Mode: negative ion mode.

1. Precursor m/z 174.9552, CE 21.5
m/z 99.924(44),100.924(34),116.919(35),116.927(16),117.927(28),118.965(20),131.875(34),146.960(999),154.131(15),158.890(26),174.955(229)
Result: Reads as inorganic or metal-containing ion. Retention time: 441 s.

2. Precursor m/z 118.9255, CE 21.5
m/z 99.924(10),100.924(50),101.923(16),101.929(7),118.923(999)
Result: Reads as inorganic or metal-containing ion. Retention time: 441 s.

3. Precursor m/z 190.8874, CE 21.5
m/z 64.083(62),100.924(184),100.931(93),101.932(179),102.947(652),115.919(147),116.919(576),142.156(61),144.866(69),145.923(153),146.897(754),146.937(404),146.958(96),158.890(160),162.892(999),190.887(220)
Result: Reads as inorganic or metal-containing ion. The spectrum may be mixed. Retention time: 442 s.

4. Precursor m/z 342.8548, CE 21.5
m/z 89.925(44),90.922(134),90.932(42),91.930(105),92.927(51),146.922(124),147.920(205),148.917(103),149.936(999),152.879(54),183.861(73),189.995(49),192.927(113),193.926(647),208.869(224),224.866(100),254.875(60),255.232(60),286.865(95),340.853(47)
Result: Reads as inorganic or metal-containing ion. Retention time: 442 s.

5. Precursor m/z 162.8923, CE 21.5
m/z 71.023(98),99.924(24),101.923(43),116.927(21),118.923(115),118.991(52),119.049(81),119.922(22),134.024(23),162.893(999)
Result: Reads as inorganic or metal-containing ion. A better scan would help confirm this. Retention time: 443 s.

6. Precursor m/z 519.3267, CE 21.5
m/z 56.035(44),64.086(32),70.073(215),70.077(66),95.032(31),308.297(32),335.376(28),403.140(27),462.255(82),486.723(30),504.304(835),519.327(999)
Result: Tentative formulas, best first: C37H43O2- 0.32. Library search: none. Retention time: 443 s.

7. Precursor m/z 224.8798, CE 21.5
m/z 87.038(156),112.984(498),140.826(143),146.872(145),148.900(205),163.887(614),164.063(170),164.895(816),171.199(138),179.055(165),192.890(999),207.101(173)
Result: Reads as inorganic or metal-containing ion. Retention time: 443 s.

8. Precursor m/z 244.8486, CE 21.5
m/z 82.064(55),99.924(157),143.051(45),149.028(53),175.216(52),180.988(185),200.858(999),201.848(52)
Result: Reads as inorganic or metal-containing ion. A better scan would help confirm this. Retention time: 443 s.

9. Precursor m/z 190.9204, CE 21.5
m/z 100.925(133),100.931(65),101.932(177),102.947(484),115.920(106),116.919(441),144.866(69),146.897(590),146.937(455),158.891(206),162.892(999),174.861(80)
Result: Reads as inorganic or metal-containing ion. The spectrum may be mixed. Retention time: 443 s.

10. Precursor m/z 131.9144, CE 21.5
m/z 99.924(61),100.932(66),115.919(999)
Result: Reads as inorganic or metal-containing ion. A better scan would help confirm this. Retention time: 444 s.

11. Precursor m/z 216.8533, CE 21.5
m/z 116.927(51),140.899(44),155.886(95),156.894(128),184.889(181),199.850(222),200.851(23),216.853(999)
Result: Reads as inorganic or metal-containing ion. Retention time: 444 s.

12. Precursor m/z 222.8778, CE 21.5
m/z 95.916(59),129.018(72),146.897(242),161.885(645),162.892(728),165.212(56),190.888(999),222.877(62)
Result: Reads as inorganic or metal-containing ion. Retention time: 444 s.

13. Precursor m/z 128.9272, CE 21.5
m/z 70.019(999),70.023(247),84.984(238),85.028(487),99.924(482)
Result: Reads as inorganic or metal-containing ion. A better scan would help confirm this. The spectrum may be mixed. Retention time: 444 s.

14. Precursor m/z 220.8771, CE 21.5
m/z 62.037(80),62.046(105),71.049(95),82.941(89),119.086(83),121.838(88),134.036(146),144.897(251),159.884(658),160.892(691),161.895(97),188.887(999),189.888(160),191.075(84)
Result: Reads as inorganic or metal-containing ion. Retention time: 445 s.

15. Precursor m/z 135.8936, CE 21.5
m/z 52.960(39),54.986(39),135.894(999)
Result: Reads as inorganic or metal-containing ion. A better scan would help confirm this. Retention time: 445 s.

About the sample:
Organism or sample type: Solanum lycopersicum
Mass spectrometer: Thermo Q Exactive Plus Orbitrap
Study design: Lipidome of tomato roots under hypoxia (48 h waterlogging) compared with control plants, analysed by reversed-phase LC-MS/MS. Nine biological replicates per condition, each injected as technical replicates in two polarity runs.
Run details: treatment: hypoxia (48 h waterlogging); extract: isopropanol/chloroform/methanol lipid extraction; method: C30 reversed phase, negative mode; material: roots; strain: Moneymaker
Project: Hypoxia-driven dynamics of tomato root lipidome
